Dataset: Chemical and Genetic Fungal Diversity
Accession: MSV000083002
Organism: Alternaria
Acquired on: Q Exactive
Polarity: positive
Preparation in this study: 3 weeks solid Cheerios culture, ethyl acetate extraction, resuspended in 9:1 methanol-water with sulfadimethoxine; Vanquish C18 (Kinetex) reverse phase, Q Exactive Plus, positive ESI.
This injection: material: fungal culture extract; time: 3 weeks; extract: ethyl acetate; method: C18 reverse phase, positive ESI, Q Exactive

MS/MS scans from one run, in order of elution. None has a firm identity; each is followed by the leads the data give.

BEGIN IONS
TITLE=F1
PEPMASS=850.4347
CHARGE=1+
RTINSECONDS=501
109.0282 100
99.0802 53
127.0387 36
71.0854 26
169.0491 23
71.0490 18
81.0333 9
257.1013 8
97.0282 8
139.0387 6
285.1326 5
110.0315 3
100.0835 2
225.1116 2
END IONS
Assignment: Fragments with one fitting formula: 169.0491 C8H9O4+, 139.0387 C7H7O3+, 127.0387 C6H7O3+, 109.0282 C6H5O2+, 99.0802 C6H11O+, 97.0282 C5H5O2+, 81.0333 C5H5O+, 71.0854 C5H11+, 71.0490 C4H7O+.

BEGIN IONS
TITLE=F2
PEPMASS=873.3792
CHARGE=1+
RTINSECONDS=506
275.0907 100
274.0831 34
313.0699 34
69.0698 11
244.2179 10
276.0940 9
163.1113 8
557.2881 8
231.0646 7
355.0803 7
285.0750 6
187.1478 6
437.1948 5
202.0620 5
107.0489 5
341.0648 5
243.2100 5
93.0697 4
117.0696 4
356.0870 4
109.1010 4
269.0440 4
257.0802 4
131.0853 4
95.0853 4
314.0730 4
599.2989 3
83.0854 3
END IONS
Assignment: Fragments with one fitting formula: 163.1113 C11H15O+, 69.0698 C5H9+.

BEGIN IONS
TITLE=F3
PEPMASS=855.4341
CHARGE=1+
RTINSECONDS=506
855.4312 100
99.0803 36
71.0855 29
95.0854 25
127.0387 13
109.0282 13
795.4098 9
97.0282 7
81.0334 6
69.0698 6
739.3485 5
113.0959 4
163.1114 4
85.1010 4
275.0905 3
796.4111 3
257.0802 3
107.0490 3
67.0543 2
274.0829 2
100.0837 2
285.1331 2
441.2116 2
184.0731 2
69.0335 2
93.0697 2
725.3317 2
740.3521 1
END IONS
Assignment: Fragments with one fitting formula: 163.1114 C11H15O+, 127.0387 C6H7O3+, 113.0959 C7H13O+, 109.0282 C6H5O2+, 107.0490 C7H7O+, 99.0803 C6H11O+, 97.0282 C5H5O2+, 95.0854 C7H11+, 85.1010 C6H13+, 81.0334 C5H5O+, 71.0855 C5H11+, 69.0698 C5H9+, 67.0543 C5H7+.

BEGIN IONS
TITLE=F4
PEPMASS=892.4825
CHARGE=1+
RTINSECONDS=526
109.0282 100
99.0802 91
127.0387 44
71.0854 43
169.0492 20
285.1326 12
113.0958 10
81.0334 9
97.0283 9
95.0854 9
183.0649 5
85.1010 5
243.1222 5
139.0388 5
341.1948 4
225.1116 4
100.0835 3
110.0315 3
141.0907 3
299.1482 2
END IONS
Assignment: Fragments with one fitting formula: 169.0492 C8H9O4+, 127.0387 C6H7O3+, 113.0958 C7H13O+, 109.0282 C6H5O2+, 99.0802 C6H11O+, 97.0283 C5H5O2+, 95.0854 C7H11+, 85.1010 C6H13+, 81.0334 C5H5O+, 71.0854 C5H11+.

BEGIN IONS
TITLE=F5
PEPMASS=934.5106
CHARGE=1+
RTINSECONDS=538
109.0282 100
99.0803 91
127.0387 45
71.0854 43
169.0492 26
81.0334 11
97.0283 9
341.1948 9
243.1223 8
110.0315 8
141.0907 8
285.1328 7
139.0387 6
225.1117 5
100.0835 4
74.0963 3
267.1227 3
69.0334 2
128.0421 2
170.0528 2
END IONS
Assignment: Fragments with one fitting formula: 169.0492 C8H9O4+, 141.0907 C8H13O2+, 139.0387 C7H7O3+, 127.0387 C6H7O3+, 109.0282 C6H5O2+, 99.0803 C6H11O+, 97.0283 C5H5O2+, 81.0334 C5H5O+, 71.0854 C5H11+.

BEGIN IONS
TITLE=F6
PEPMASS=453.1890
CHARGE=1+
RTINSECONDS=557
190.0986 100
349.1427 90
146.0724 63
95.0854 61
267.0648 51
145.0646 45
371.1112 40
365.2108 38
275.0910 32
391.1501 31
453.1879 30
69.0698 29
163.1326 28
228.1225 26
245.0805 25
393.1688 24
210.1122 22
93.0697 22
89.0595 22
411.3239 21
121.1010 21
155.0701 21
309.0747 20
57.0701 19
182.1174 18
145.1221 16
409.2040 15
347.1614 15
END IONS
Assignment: Ion C26H29O7+, likely [M+H]+ of C26H28O7; structure open. Confidence 0.77.
Peaks: 453.1879 C26H29O7+ precursor; 393.1688 C24H25O5+ (C2H4O2 lost); 371.1112 C20H19O7+ (C6H10 lost); 365.2108 C24H29O3+ (C2O4 lost); 349.1427 C22H21O4+; 309.0747 C18H13O5+; 275.0910 C15H15O5+; 267.0648 C16H11O4+; 245.0805 C14H13O4+; 190.0986 C12H14O2+•; 163.1326 C8H19O3+; 155.0701 C8H11O3+; 146.0724 C10H10O+•; 145.1221 C8H17O2+; 145.0646 C10H9O+; 121.1010 C9H13+; 95.0854 C7H11+; 93.0697 C7H9+; 69.0698 C5H9+; 57.0701 C4H9+

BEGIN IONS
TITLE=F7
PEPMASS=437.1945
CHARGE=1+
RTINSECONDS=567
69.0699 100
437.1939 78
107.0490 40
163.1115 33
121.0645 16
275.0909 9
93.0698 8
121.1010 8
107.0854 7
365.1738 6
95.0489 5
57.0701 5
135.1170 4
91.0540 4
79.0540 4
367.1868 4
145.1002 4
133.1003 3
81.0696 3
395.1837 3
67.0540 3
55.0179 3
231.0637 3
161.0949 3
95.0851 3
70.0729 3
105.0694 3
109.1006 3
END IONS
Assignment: Tentative composition C26H29O6+. Confidence 0.56.
Peaks: 437.1939 C26H29O6+ precursor; 365.1738 C23H25O4+ (C3H4O2 lost); 275.0909 C15H15O5+; 163.1115 C11H15O+; 135.1170 C10H15+; 121.1010 C9H13+; 121.0645 C8H9O+; 107.0854 C8H11+; 107.0490 C7H7O+; 95.0489 C6H7O+; 93.0698 C7H9+; 91.0540 C7H7+; 69.0699 C5H9+; 57.0701 C4H9+

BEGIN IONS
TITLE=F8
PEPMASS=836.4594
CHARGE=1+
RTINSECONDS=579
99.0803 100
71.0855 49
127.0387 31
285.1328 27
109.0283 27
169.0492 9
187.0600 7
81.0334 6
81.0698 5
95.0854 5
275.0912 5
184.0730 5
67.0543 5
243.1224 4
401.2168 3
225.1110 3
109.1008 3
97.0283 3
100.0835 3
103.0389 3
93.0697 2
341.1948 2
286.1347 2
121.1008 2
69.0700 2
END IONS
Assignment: Fragments with one fitting formula: 169.0492 C8H9O4+, 127.0387 C6H7O3+, 109.0283 C6H5O2+, 99.0803 C6H11O+, 95.0854 C7H11+, 81.0698 C6H9+, 81.0334 C5H5O+, 71.0855 C5H11+.

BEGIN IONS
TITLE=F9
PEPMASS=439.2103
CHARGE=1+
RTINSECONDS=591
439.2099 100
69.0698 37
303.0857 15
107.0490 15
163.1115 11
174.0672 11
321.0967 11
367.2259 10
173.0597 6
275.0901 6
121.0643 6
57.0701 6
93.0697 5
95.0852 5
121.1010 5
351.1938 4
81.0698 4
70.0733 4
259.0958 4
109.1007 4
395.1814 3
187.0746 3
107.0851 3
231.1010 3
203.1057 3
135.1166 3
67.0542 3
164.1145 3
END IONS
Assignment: Ion C26H31O6+, likely [M+H]+ of C26H30O6; structure open. Confidence 0.89.
Possible structures for C26H30O6 [M+H]+ (probability): CCC(C)C=CC=CC=CC(=O)C=C(O)C1=C2CC3=C(COC(C)C3)C(=O)C2(C)OC1=O (in silico) (10%); other (90%)
Peaks: 439.2099 C26H31O6+ precursor; 367.2259 C24H31O3+ (C2O3 lost); 351.1938 C23H27O3+ (C3H4O3 lost); 303.0857 C16H15O6+; 275.0901 C15H15O5+; 259.0958 C15H15O4+; 231.1010 C14H15O3+; 203.1057 C13H15O2+; 187.0746 C12H11O2+; 174.0672 C11H10O2+•; 173.0597 C11H9O2+; 163.1115 C11H15O+; 135.1166 C10H15+; 121.1010 C9H13+; 121.0643 C8H9O+; 109.1007 C8H13+; 107.0851 C8H11+; 107.0490 C7H7O+; 95.0852 C7H11+; 93.0697 C7H9+; 81.0698 C6H9+; 69.0698 C5H9+; 67.0542 C5H7+; 57.0701 C4H9+

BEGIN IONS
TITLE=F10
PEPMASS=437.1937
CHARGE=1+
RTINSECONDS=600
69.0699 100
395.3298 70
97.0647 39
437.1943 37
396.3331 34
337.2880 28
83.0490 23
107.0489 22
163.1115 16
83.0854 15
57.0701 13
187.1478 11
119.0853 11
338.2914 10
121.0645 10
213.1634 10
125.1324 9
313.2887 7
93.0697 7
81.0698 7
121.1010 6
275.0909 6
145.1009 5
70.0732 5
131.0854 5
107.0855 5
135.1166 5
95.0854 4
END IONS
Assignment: Fragments with one fitting formula: 163.1115 C11H15O+, 145.1009 C11H13+, 125.1324 C9H17+, 121.1010 C9H13+, 121.0645 C8H9O+, 119.0853 C9H11+, 107.0489 C7H7O+, 97.0647 C6H9O+, 93.0697 C7H9+, 83.0854 C6H11+, 83.0490 C5H7O+, 81.0698 C6H9+, 69.0699 C5H9+, 57.0701 C4H9+.

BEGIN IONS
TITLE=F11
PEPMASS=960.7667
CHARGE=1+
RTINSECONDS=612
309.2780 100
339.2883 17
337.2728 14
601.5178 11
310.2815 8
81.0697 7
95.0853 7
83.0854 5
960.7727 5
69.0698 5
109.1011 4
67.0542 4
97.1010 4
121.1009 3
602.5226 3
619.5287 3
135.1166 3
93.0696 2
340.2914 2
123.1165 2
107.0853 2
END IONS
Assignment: Fragments with one fitting formula: 95.0853 C7H11+, 83.0854 C6H11+, 81.0697 C6H9+.

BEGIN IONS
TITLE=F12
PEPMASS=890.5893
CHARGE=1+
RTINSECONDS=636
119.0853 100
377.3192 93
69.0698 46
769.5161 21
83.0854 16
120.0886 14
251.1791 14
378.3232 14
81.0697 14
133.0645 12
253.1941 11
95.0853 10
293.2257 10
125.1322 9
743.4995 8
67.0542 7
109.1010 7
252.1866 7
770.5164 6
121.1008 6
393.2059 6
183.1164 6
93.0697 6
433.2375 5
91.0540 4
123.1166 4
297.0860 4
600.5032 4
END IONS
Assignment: Fragments with one fitting formula: 125.1322 C9H17+, 121.1008 C9H13+, 119.0853 C9H11+, 109.1010 C8H13+, 95.0853 C7H11+, 93.0697 C7H9+, 83.0854 C6H11+, 81.0697 C6H9+, 69.0698 C5H9+, 67.0542 C5H7+.

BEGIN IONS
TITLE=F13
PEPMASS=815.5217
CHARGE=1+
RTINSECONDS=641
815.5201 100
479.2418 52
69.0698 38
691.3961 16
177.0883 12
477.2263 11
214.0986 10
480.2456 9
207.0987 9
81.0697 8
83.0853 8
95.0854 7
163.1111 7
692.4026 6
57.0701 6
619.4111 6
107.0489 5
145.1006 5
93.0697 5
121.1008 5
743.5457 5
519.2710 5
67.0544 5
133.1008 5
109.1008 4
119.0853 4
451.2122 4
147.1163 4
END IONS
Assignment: Fragments with one fitting formula: 163.1111 C11H15O+, 147.1163 C11H15+, 145.1006 C11H13+, 133.1008 C10H13+, 121.1008 C9H13+, 119.0853 C9H11+, 109.1008 C8H13+, 107.0489 C7H7O+, 95.0854 C7H11+, 93.0697 C7H9+, 83.0853 C6H11+, 81.0697 C6H9+, 69.0698 C5H9+, 67.0544 C5H7+, 57.0701 C4H9+.

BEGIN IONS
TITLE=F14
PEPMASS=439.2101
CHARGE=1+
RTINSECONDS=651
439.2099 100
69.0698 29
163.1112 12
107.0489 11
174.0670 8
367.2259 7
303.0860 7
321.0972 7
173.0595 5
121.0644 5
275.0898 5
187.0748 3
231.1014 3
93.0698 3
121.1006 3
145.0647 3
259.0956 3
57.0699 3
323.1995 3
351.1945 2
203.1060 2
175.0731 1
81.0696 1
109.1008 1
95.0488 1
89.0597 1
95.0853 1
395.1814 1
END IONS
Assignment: Ion C26H31O6+, likely [M+H]+ of C26H30O6; structure open. Confidence 0.90.
Possible structures for C26H30O6 [M+H]+ (probability): CCC(C)C=CC=CC=CC(=O)C=C(O)C1=C2CC3=C(COC(C)C3)C(=O)C2(C)OC1=O (in silico) (10%); other (90%)
Peaks: 439.2099 C26H31O6+ precursor; 367.2259 C24H31O3+ (C2O3 lost); 351.1945 C23H27O3+ (C3H4O3 lost); 323.1995 C22H27O2+; 303.0860 C16H15O6+; 259.0956 C15H15O4+; 231.1014 C14H15O3+; 203.1060 C13H15O2+; 187.0748 C12H11O2+; 174.0670 C11H10O2+•; 173.0595 C11H9O2+; 163.1112 C11H15O+; 145.0647 C10H9O+; 121.1006 C9H13+; 121.0644 C8H9O+; 109.1008 C8H13+; 107.0489 C7H7O+; 95.0853 C7H11+; 95.0488 C6H7O+; 93.0698 C7H9+; 81.0696 C6H9+; 69.0698 C5H9+; 57.0699 C4H9+

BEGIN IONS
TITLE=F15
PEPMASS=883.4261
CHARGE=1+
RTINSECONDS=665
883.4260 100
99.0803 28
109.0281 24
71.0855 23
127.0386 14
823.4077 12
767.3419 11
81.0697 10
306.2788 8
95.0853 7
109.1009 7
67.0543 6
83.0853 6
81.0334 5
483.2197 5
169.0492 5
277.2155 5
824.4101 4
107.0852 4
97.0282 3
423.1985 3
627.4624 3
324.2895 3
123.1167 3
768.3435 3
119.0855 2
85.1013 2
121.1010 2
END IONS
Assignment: Tentative composition C42H68NaO18+. This scan alone may not settle the call. Confidence 0.71.
Peaks: 883.4260 C42H68NaO18+ precursor; 823.4077 C40H64NaO16+ (C2H4O2 lost); 767.3419 C36H56NaO16+; 483.2197 C22H36NaO10+; 423.1985 C20H32NaO8+; 277.2155 C18H29O2+; 169.0492 C8H9O4+; 127.0386 C6H7O3+; 123.1167 C9H15+; 121.1010 C9H13+; 119.0855 C9H11+; 109.1009 C8H13+; 109.0281 C6H5O2+; 107.0852 C8H11+; 99.0803 C6H11O+; 97.0282 C5H5O2+; 95.0853 C7H11+; 85.1013 C6H13+; 83.0853 C6H11+; 81.0697 C6H9+; 81.0334 C5H5O+; 71.0855 C5H11+; 67.0543 C5H7+

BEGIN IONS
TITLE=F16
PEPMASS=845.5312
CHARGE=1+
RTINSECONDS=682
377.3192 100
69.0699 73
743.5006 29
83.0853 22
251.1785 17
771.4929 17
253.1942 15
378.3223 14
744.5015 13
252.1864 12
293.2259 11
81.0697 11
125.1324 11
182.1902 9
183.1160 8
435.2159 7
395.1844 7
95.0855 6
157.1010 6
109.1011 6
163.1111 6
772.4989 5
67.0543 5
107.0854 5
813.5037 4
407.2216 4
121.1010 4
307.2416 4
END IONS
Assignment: Fragments with one fitting formula: 163.1111 C11H15O+, 157.1010 C12H13+, 125.1324 C9H17+, 109.1011 C8H13+, 95.0855 C7H11+, 83.0853 C6H11+, 81.0697 C6H9+, 69.0699 C5H9+.

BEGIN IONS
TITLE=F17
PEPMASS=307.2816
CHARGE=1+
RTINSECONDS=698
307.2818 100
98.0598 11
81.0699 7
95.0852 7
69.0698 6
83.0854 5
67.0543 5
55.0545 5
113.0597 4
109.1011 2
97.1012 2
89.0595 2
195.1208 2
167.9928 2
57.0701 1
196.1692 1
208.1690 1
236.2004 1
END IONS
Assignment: Fragments with one fitting formula: 98.0598 C5H8NO+, 97.1012 C7H13+, 95.0852 C7H11+, 89.0595 C4H9O2+, 83.0854 C6H11+, 81.0699 C6H9+, 69.0698 C5H9+, 67.0543 C5H7+, 57.0701 C4H9+, 55.0545 C4H7+. Possible markers: 89.0595 (polyethylene glycol unit).

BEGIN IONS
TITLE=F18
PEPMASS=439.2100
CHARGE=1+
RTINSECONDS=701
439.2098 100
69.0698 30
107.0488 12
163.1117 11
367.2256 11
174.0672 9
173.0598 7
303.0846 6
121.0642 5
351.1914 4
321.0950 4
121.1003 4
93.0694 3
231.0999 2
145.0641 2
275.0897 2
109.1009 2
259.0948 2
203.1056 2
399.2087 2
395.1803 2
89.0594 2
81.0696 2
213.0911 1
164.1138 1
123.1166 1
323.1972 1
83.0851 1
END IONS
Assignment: Ion C26H31O6+, likely [M+H]+ of C26H30O6; structure open. Confidence 0.89.
Possible structures for C26H30O6 [M+H]+ (probability): CCC(C)C=CC=CC=CC(=O)C=C(O)C1=C2CC3=C(COC(C)C3)C(=O)C2(C)OC1=O (in silico) (10%); other (90%)
Peaks: 439.2098 C26H31O6+ precursor; 367.2256 C24H31O3+ (C2O3 lost); 213.0911 C14H13O2+; 203.1056 C13H15O2+; 174.0672 C11H10O2+•; 173.0598 C11H9O2+; 163.1117 C11H15O+; 145.0641 C10H9O+; 123.1166 C9H15+; 121.1003 C9H13+; 121.0642 C8H9O+; 109.1009 C8H13+; 107.0488 C7H7O+; 93.0694 C7H9+; 83.0851 C6H11+; 81.0696 C6H9+; 69.0698 C5H9+

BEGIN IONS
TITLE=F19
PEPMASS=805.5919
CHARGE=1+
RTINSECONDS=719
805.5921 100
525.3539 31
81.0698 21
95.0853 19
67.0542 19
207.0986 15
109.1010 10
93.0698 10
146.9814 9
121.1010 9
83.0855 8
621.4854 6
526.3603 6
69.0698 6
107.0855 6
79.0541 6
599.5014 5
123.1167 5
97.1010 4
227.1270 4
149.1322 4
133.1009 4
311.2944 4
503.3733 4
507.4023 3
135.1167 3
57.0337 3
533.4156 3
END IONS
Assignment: Fragments with one fitting formula: 149.1322 C11H17+, 135.1167 C10H15+, 133.1009 C10H13+, 123.1167 C9H15+, 121.1010 C9H13+, 109.1010 C8H13+, 107.0855 C8H11+, 97.1010 C7H13+, 95.0853 C7H11+, 93.0698 C7H9+, 83.0855 C6H11+, 81.0698 C6H9+, 79.0541 C6H7+, 69.0698 C5H9+, 67.0542 C5H7+, 57.0337 C3H5O+.

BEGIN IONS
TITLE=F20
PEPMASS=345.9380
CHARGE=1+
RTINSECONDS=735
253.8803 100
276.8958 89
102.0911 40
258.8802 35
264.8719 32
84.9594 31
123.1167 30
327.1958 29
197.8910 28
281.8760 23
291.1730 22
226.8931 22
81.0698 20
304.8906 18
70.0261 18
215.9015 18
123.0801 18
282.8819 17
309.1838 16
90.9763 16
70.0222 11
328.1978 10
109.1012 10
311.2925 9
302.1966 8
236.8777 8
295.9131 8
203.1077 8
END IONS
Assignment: Fragments with one fitting formula: 123.1167 C9H15+, 123.0801 C8H11O+, 109.1012 C8H13+, 102.0911 C5H12NO+, 81.0698 C6H9+.
